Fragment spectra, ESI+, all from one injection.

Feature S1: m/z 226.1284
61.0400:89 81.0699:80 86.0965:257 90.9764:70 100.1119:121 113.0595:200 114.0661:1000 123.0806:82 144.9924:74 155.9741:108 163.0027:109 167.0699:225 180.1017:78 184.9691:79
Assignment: Tentative composition C8H20NO6+. This ion alone may not settle the call. Observed at 0.0 min.

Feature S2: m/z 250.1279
98.0599:66(C5H8NO+) 104.0705:77(C4H10NO2+) 111.0440:95(C6H7O2+) 114.0661:1000 140.0705:149(C7H10NO2+) 147.0248:113 154.0473:56 158.0811:172(C7H12NO3+) 186.0218:206 196.0966:71(C10H14NO3+) 203.0481:64 204.0324:60 214.1072:284(C10H16NO4+) 232.1178:731(C10H18NO5+)
Assignment: Likely formula C10H19NO6 ([M+H]+, ion C10H20NO6+). Observed at 0.4 min.

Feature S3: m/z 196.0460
82.0652:247(C5H8N+) 85.0107:131(C4H5S+) 87.0263:584(C4H7S+) 87.0440:107(C4H7O2+) 98.0600:158(C5H8NO+) 112.0215:510(C5H6NS+) 114.0371:585(C5H8NS+) 116.0527:115(C5H10NS+) 128.0527:665(C6H10NS+) 130.0320:274(C5H8NOS+) 132.0477:1000(C5H10NOS+) 153.0547:116 160.0248:212(C6H10NS2+) 178.0856:111
Assignment: Likely formula C6H13NO2S2 ([M+H]+, ion C6H14NO2S2+). Observed at 0.4 min.

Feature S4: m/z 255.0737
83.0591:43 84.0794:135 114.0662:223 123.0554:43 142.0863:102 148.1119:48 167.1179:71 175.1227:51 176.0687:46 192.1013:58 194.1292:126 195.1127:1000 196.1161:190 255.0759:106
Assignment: Tentative composition C9H16KN2O4+. This ion alone may not settle the call. Observed at 0.4 min.

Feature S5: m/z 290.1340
60.0812:236(C3H10N+) 72.0810:438(C4H10N+) 85.0284:1000(C4H5O2+) 101.0596:156(C5H9O2+) 111.0440:424(C6H7O2+) 118.0861:260(C5H12NO2+) 129.0545:291(C6H9O3+) 129.1020:160(C6H13N2O+) 145.0607:218(C5H9N2O3+) 147.0650:153(C6H11O4+) 173.0556:162(C6H9N2O4+) 213.0757:234(C10H13O5+) 226.1186:223(C10H16N3O3+) 231.0863:176(C10H15O6+)
Assignment: Likely formula C11H19N3O6 ([M+H]+, ion C11H20N3O6+). A better scan would help confirm this. Observed at 0.4 min.

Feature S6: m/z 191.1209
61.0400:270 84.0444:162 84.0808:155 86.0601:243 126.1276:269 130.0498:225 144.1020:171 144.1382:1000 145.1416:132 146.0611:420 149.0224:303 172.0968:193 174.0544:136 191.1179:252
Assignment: By mass alone: 144.1382 C8H18NO+, 126.1276 C8H16N+, 86.0601 C4H8NO+, 84.0808 C5H10N+. Often a marker: 84.0808 (lysine or pipecolate immonium); isomers are possible. Observed at 0.4 min.

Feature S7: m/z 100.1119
55.0546:440(C4H7+) 56.0499:929(C3H6N+) 72.0809:127(C4H10N+) 82.0651:335 83.0855:1000(C6H11+) 100.1116:255(precursor)
Assignment: [M+H]+ of C6H13N; best candidate, uncertain: Cyclohexylamine, NC1CCCCC1. Class: Organonitrogen compounds. Observed at 0.5 min.
Candidates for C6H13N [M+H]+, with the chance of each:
- Cyclohexylamine, NC1CCCCC1 0.59
- something else 0.41

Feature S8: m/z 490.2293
84.0444:44(C4H6NO+) 114.0662:47(C4H8N3O+) 123.0801:43(C8H11O+) 130.0500:94(C5H8NO3+) 141.0908:48(C8H13O2+) 144.0811:48(C10H10N+) 146.0603:195(C9H8NO+) 188.0706:1000(C11H10NO2+) 189.0743:73 205.0974:317(C11H13N2O2+) 211.0573:52 211.1080:77(C10H15N2O3+) 245.0331:69 287.1594:67(C13H23N2O5+)
Assignment: Tentative composition C23H32N5O7+. Observed at 0.9 min.

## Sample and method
Sample origin: Homo sapiens
Mass spectrometer: Q Exactive
Material: urine
Method: C18 RP-UHPLC, positive mode, Q Exactive
Data set: IIN - Seed Urine Data
Keywords: Urine, Diabetes, Human
